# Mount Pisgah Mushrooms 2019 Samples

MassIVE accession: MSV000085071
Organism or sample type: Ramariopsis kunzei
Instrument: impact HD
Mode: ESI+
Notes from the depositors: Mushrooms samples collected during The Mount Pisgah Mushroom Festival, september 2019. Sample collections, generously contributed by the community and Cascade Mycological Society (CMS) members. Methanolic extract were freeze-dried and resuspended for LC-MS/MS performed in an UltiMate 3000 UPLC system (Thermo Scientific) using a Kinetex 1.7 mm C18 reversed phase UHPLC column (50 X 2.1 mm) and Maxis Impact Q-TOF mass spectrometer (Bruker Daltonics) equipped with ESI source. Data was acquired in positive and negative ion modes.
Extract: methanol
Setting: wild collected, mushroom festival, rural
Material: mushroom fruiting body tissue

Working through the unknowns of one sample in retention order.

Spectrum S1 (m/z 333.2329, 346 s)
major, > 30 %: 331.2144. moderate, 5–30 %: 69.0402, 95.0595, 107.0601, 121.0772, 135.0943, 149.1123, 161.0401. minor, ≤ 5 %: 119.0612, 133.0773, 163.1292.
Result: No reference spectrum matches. No formula scored well. By mass alone: 107.0601 C6H7N2+, 95.0595 C5H7N2+.

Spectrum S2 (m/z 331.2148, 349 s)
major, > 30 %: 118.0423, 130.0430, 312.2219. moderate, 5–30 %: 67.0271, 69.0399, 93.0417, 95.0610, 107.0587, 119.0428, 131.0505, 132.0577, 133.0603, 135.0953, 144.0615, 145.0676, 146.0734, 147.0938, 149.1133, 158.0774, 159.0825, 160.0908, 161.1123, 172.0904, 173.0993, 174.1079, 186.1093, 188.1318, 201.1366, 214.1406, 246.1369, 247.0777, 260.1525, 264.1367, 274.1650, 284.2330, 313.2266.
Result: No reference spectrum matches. No formula scored well. By mass alone: 95.0610 C5H7N2+.

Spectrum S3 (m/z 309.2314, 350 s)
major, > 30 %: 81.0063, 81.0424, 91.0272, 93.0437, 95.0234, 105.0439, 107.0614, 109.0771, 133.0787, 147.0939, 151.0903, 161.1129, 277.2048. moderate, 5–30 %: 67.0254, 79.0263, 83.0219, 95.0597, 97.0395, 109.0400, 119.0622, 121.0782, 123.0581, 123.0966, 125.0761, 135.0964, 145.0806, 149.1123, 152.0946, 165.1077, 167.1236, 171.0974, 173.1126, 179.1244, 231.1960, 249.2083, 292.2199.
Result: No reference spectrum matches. No formula scored well. Mass differences fit CH4O to 277.2048. By mass alone: 109.0400 C5H5N2O+, 105.0439 C6H5N2+, 97.0395 C4H5N2O+, 95.0597 C5H7N2+, 95.0234 C4H3N2O+.

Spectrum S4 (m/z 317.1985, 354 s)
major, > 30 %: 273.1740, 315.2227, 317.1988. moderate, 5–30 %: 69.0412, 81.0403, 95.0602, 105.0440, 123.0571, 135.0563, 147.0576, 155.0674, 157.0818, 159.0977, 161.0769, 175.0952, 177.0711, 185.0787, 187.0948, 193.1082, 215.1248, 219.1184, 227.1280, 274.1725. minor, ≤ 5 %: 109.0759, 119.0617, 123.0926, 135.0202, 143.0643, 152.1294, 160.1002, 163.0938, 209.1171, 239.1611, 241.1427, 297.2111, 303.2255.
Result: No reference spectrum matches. No formula scored well. By mass alone: 105.0440 C6H5N2+, 95.0602 C5H7N2+.

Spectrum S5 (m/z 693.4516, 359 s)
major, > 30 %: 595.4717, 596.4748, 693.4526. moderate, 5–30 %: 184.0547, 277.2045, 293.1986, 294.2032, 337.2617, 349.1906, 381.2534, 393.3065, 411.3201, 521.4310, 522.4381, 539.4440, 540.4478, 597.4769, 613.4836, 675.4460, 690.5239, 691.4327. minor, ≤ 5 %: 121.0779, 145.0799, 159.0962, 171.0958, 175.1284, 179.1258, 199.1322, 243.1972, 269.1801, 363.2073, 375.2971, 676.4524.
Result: Tentative composition C39H66O8P+. A better scan would help confirm this.

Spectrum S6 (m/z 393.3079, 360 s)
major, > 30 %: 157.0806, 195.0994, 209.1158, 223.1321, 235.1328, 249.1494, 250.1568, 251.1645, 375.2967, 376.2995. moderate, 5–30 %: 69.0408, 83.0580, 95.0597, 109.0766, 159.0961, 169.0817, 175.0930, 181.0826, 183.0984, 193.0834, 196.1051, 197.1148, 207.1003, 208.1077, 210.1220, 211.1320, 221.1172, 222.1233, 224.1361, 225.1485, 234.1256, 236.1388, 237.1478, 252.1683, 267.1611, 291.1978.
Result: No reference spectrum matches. No formula scored well. Mass differences fit H2O to 375.2967. By mass alone: 109.0766 C6H9N2+, 95.0597 C5H7N2+.

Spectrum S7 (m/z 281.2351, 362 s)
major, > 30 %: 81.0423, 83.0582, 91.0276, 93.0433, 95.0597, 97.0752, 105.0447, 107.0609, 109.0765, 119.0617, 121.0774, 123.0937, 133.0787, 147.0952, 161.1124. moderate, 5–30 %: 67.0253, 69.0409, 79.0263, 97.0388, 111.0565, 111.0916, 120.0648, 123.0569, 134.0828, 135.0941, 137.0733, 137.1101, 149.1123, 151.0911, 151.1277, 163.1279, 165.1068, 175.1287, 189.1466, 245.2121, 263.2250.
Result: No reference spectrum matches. No formula scored well. Mass differences fit H2O to 263.2250. By mass alone: 111.0916 C6H11N2+, 109.0765 C6H9N2+, 107.0609 C6H7N2+.

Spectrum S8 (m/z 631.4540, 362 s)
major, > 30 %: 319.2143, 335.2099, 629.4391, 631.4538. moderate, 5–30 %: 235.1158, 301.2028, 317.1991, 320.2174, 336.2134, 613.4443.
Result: Tentative composition C36H64NaO7+.
